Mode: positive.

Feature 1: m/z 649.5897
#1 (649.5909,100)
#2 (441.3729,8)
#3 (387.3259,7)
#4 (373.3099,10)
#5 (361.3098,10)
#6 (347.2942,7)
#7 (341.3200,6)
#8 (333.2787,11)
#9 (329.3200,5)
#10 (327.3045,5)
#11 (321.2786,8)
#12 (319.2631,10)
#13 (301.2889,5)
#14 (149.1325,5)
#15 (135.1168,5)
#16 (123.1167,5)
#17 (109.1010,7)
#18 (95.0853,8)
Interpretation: A weak lead: CE 18:2, C45H76O2, [M+H]+. Retention time: 28.3 min.
Peak formulas, by exact mass: 95.0853 C7H11+; 109.1010 C8H13+; 123.1167 C9H15+; 135.1168 C10H15+; 149.1325 C11H17+; 301.2889 C22H37+; 319.2631 C21H35O2+; 321.2786 C21H37O2+; 327.3045 C24H39+; 329.3200 C24H41+; 333.2787 C22H37O2+; 341.3200 C25H41+; 347.2942 C23H39O2+; 361.3098 C24H41O2+; 373.3099 C25H41O2+; 387.3259 C26H43O2+; 441.3729 C30H49O2+; 649.5909 precursor

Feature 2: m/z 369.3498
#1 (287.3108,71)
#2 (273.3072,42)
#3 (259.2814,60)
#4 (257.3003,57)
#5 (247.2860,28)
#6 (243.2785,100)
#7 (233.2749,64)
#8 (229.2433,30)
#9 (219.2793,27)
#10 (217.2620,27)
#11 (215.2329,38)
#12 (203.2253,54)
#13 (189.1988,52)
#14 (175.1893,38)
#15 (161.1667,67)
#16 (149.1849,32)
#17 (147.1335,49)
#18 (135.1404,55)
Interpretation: The ion is C27H45+. This scan alone may not settle the call. Some main peaks are unassigned, so the spectrum may be mixed. Retention time: 28.1 min.

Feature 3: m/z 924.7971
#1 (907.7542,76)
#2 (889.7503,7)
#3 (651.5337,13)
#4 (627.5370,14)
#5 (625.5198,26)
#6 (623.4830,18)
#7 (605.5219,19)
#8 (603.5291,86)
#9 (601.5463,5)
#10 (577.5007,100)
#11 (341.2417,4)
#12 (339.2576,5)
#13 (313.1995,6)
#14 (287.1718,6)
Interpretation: The ion is C59H106NO6+. Retention time: 27.5 min.

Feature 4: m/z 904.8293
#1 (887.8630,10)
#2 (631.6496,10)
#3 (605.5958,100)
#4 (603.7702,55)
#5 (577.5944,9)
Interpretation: Tentative composition C57H110NO6+. This scan alone may not settle the call. Retention time: 28.4 min.

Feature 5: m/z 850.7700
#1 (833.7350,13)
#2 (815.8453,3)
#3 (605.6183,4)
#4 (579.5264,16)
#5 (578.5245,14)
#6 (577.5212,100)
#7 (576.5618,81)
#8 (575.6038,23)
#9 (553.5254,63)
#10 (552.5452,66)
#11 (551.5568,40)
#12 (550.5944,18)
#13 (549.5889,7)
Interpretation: Tentative composition C53H102NO6+. The selected precursor is its M+2 isotope peak. Retention time: 27.6 min.

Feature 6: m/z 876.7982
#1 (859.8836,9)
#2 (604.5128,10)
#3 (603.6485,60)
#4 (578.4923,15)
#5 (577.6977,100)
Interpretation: Tentative composition C55H106NO6+. This scan alone may not settle the call. Retention time: 27.8 min.

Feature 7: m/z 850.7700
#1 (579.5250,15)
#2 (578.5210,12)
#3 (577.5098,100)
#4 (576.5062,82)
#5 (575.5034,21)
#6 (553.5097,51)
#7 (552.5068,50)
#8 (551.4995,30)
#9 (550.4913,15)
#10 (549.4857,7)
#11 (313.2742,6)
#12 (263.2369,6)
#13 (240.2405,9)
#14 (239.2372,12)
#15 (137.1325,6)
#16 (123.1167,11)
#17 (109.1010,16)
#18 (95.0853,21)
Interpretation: Tentative composition C53H102NO6+. The selected precursor is its M+2 isotope peak. Retention time: 27.6 min.

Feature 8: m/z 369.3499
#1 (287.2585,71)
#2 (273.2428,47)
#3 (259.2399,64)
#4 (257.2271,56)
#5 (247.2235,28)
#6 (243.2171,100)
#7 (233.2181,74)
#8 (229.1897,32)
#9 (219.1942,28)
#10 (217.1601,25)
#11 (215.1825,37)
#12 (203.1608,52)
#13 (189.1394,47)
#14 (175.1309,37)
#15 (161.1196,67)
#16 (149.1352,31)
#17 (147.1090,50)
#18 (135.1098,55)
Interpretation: Tentative composition C27H45+. This scan alone may not settle the call. Some main peaks are unassigned, so the spectrum may be mixed. Retention time: 27.9 min.

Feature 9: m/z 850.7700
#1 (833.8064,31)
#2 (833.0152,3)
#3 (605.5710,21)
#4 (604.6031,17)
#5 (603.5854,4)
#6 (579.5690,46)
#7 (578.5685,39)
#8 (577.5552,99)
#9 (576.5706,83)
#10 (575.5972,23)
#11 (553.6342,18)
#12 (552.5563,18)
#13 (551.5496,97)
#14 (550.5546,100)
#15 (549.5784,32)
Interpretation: Tentative composition C53H102NO6+. The selected precursor is its M+2 isotope peak. Retention time: 27.5 min.

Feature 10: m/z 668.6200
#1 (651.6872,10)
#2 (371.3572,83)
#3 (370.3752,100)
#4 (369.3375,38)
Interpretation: Tentative composition C41H82NO5+. This scan alone may not settle the call. Retention time: 28.2 min.

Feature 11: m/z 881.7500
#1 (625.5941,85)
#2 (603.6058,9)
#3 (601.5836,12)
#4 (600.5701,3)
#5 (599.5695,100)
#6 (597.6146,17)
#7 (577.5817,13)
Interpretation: Tentative composition C55H102NaO6+. This ion alone may not settle the call. Retention time: 28.0 min.

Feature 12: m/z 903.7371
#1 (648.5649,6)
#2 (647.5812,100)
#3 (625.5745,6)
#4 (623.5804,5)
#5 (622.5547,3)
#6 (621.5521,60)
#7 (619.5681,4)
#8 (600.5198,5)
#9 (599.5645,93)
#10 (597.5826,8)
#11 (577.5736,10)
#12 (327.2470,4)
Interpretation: The ion is C57H100NaO6+. This scan alone may not settle the call. Retention time: 27.4 min.

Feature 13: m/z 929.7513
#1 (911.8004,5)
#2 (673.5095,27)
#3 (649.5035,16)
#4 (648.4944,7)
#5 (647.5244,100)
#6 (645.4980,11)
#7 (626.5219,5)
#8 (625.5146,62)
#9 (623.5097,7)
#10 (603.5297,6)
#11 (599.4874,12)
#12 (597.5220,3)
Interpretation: Ion C59H102NaO6+, likely [M+Na]+ of C59H102O6; structure open. Likely class: Glycerolipids. This scan alone may not settle the call. Retention time: 27.4 min.
Peak formulas, by exact mass: 603.5297 C37H72NaO4+; 625.5146 C39H70NaO4+

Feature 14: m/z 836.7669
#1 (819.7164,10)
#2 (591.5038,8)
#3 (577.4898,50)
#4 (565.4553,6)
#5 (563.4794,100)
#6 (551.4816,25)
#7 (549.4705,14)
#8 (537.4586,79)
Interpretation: The ion is C52H102NO6+. This scan alone may not settle the call. Some main peaks are unassigned, so the spectrum may be mixed. Retention time: 27.7 min.

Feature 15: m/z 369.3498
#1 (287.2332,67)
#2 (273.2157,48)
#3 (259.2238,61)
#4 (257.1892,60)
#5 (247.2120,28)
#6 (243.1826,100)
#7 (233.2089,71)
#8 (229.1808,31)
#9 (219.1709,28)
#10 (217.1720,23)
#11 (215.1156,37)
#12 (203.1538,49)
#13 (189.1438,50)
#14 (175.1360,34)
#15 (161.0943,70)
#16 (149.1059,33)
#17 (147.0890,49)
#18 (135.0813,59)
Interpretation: The ion is C27H45+. This scan alone may not settle the call. Some main peaks are unassigned, so the spectrum may be mixed. Retention time: 27.6 min.

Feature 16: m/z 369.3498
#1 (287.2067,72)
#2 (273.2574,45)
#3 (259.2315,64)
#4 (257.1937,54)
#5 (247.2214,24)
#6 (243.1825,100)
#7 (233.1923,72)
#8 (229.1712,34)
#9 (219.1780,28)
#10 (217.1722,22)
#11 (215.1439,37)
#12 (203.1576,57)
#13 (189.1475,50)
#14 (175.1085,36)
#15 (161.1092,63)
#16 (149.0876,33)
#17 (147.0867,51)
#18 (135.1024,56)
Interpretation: The ion is C27H45+. This scan alone may not settle the call. Some main peaks are unassigned, so the spectrum may be mixed. Retention time: 27.5 min.

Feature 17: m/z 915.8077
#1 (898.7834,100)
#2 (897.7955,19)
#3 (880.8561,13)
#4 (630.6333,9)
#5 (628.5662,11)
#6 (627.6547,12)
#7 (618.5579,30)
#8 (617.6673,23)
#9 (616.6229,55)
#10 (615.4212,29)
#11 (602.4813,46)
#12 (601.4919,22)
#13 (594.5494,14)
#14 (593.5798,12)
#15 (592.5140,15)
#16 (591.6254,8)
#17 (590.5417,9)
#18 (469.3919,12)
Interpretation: Tentative composition C57H107N2O6+. This ion alone may not settle the call. Retention time: 27.7 min.

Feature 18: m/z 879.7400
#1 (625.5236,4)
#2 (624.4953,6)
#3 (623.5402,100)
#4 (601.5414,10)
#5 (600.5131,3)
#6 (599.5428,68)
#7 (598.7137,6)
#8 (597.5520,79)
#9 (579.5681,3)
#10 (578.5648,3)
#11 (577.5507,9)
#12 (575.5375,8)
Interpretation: The ion is C55H100NaO6+. This scan alone may not settle the call. Retention time: 27.5 min.

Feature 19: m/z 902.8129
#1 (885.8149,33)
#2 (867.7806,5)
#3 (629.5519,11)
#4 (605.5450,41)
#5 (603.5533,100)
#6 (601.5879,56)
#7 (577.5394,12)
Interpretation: The ion is C57H108NO6+. Likely class: Glycerolipids. This scan alone may not settle the call. Retention time: 28.1 min.
Peak formulas, by exact mass: 603.5533 C36H75O6+; 629.5519 C41H73O4+; 867.7806 C57H103O5+; 885.8149 C57H107NO5+•

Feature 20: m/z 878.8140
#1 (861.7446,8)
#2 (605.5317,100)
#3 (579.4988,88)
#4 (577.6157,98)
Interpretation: Tentative composition C55H108NO6+. This scan alone may not settle the call. Retention time: 28.3 min.
Peak formulas, by exact mass: 579.4988 C36H67O5+

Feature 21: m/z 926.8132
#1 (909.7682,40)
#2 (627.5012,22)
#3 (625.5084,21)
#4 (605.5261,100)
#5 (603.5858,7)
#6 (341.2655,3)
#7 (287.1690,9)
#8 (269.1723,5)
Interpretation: The ion is C59H108NO6+. Some main peaks are unassigned, so the spectrum may be mixed. Retention time: 27.9 min.

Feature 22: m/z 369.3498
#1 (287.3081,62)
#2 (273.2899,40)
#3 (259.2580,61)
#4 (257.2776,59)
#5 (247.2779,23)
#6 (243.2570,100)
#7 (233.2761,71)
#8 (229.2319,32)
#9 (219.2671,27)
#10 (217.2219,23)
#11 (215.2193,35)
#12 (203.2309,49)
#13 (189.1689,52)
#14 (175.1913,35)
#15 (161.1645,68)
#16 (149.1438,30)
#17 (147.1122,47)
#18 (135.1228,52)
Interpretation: The ion is C27H45+. This scan alone may not settle the call. Some main peaks are unassigned, so the spectrum may be mixed. Retention time: 27.8 min.

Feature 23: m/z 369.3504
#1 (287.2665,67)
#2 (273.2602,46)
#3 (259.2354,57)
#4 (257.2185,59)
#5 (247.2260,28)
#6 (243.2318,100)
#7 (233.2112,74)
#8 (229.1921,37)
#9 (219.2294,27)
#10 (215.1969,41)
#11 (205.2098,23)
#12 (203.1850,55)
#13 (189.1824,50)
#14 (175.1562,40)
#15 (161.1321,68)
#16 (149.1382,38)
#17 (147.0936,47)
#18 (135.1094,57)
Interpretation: Tentative composition C27H45+. This scan alone may not settle the call. Some main peaks are unassigned, so the spectrum may be mixed. Retention time: 28.5 min.

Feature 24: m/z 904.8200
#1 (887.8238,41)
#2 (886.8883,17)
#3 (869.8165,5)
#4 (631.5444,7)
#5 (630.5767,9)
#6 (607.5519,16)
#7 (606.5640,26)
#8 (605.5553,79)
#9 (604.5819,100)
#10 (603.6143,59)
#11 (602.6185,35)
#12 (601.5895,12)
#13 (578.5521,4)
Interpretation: The ion is C57H108NO6+. The selected precursor is its M+2 isotope peak. Retention time: 28.0 min.

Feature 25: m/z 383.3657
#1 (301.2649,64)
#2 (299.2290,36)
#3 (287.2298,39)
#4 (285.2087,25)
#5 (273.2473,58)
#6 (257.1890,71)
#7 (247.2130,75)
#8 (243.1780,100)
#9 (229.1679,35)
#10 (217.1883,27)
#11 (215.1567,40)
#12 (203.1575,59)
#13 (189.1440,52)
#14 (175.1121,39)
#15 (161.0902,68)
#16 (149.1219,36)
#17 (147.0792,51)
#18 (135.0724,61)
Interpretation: The ion is C28H47+. This scan alone may not settle the call. Some main peaks are unassigned, so the spectrum may be mixed. Retention time: 28.4 min.

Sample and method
Organism or sample type: Homo sapiens
Mass spectrometer: LTQ Velos ETD
Material: blood plasma
Clinical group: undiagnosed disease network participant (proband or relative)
Method: LC-MS/MS lipidomics, positive mode
Title: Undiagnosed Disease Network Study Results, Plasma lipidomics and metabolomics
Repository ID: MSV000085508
